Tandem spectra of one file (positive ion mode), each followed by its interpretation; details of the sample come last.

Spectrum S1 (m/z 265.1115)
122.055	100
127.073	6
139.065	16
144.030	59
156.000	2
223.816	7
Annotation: Ion formula probably C12H17N4OS+. This scan alone may not settle the call. Some main peaks are unassigned, so the spectrum may be mixed. tR 1.2 min.

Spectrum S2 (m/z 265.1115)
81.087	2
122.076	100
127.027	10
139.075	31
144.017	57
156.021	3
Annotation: Ion formula probably C12H17N4OS+. This scan alone may not settle the call. tR 1.4 min.

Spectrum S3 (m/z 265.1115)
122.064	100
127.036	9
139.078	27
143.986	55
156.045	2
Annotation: [M]+ of C12H17N4OS; best candidate, uncertain: Thiamine, Cc1ncc(C[n+]2csc(CCO)c2C)c(N)n1. This scan alone may not settle the call. tR 1.5 min.
Structure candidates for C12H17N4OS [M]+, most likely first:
- Thiamine, Cc1ncc(C[n+]2csc(CCO)c2C)c(N)n1 0.57
- Cc1nc(N)cc(C[n+]2csc(CCO)c2C)n1 0.04
- none of these 0.39
Peaks:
- 122.064 C4H12NOS+ loss of C8H5N3

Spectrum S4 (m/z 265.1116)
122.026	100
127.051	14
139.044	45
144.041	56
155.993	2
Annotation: [M]+ of C12H17N4OS; best candidate, uncertain: Thiamine, Cc1ncc(C[n+]2csc(CCO)c2C)c(N)n1. This scan alone may not settle the call. tR 1.3 min.
Structure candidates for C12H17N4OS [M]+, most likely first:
- Thiamine, Cc1ncc(C[n+]2csc(CCO)c2C)c(N)n1 0.60
- Cc1nc(N)cc(C[n+]2csc(CCO)c2C)n1 0.03
- none of these 0.37

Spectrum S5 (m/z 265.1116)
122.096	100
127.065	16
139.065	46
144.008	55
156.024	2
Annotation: [M]+ of C12H17N4OS; best candidate, uncertain: Thiamine, Cc1ncc(C[n+]2csc(CCO)c2C)c(N)n1. This scan alone may not settle the call. tR 1.4 min.
Structure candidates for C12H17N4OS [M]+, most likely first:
- Thiamine, Cc1ncc(C[n+]2csc(CCO)c2C)c(N)n1 0.60
- Cc1nc(N)cc(C[n+]2csc(CCO)c2C)n1 0.04
- none of these 0.36
Peaks:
- 122.096 C8H12N+ loss of C4H5N3OS

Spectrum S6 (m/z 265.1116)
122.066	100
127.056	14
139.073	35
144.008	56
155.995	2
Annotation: Ion formula probably C12H17N4OS+. tR 1.4 min.

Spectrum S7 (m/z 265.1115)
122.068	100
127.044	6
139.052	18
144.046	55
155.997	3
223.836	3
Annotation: Ion formula probably C12H17N4OS+. This scan alone may not settle the call. Some main peaks are unassigned, so the spectrum may be mixed. tR 1.3 min.

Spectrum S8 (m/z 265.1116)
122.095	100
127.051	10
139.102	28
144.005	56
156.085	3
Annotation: [M]+ of C12H17N4OS; best candidate, uncertain: Thiamine, Cc1ncc(C[n+]2csc(CCO)c2C)c(N)n1. This scan alone may not settle the call. tR 1.3 min.
Structure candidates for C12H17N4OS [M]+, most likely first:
- Thiamine, Cc1ncc(C[n+]2csc(CCO)c2C)c(N)n1 0.61
- Cc1nc(N)cc(C[n+]2csc(CCO)c2C)n1 0.04
- none of these 0.35
Peaks:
- 122.095 C8H12N+ loss of C4H5N3OS

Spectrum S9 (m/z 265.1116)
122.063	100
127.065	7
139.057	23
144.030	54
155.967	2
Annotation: [M]+ of C12H17N4OS; best candidate, uncertain: Thiamine, Cc1ncc(C[n+]2csc(CCO)c2C)c(N)n1. This scan alone may not settle the call. tR 1.3 min.
Structure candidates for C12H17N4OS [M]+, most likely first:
- Thiamine, Cc1ncc(C[n+]2csc(CCO)c2C)c(N)n1 0.58
- Cc1nc(N)cc(C[n+]2csc(CCO)c2C)n1 0.04
- none of these 0.38
Peaks:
- 139.057 C8H11S+ loss of C4H6N4O
- 122.063 C4H12NOS+ loss of C8H5N3

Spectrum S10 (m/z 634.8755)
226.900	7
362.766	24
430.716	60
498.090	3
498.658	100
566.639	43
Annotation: Reads as inorganic or metal-containing ion. tR 1.4 min.

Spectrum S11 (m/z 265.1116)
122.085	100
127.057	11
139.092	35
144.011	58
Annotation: [M]+ of C12H17N4OS; best candidate, uncertain: Thiamine, Cc1ncc(C[n+]2csc(CCO)c2C)c(N)n1. This scan alone may not settle the call. tR 1.3 min.
Structure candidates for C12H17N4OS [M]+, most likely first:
- Thiamine, Cc1ncc(C[n+]2csc(CCO)c2C)c(N)n1 0.61
- Cc1nc(N)cc(C[n+]2csc(CCO)c2C)n1 0.04
- none of these 0.35
Peaks:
- 127.057 C7H11S+ loss of C5H6N4O

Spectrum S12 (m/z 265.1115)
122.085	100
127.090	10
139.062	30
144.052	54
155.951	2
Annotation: Composition C12H17N4OS+; not identified further. This scan alone may not settle the call. tR 1.4 min.
Peaks:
- 139.062 C5H7N4O+ loss of C7H10S

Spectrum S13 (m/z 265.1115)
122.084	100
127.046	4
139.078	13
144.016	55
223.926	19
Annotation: [M]+ of C12H17N4OS; best candidate, uncertain: Thiamine, Cc1ncc(C[n+]2csc(CCO)c2C)c(N)n1. This scan alone may not settle the call. tR 1.2 min.
Structure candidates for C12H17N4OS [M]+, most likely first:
- Thiamine, Cc1ncc(C[n+]2csc(CCO)c2C)c(N)n1 0.59
- Cc1nc(N)cc(C[n+]2csc(CCO)c2C)n1 0.04
- none of these 0.37

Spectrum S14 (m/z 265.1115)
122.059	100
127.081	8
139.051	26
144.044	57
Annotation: [M]+ of C12H17N4OS; best candidate, uncertain: Thiamine, Cc1ncc(C[n+]2csc(CCO)c2C)c(N)n1. This scan alone may not settle the call. tR 1.5 min.
Structure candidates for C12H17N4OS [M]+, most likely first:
- Thiamine, Cc1ncc(C[n+]2csc(CCO)c2C)c(N)n1 0.61
- Cc1nc(N)cc(C[n+]2csc(CCO)c2C)n1 0.03
- none of these 0.36
Peaks:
- 144.044 C9H6NO+ loss of C3H11N3S

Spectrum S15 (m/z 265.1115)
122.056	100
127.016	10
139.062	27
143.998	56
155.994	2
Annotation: Composition C12H17N4OS+; not identified further. This scan alone may not settle the call. Some main peaks are unassigned, so the spectrum may be mixed. tR 1.5 min.

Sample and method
Source: Thalassiosira pseudonana
Acquired on: Thermo Scientific LTQ FT Ultra
Study design: The study characterizes dissolved organic matter produced by the diatom Thalassiosira pseudonana using untargeted metabolomics. It profiles both intracellular (endo) and extracellular (exo) metabolites.
Method: reverse phase LC, LTQ FT Ultra, ESI positive
Extract: 90:10 water:acetonitrile
Project: MetaboLights MTBLS144 - GNPS Dissolved organic matter produced by Thalassiosira pseudonana
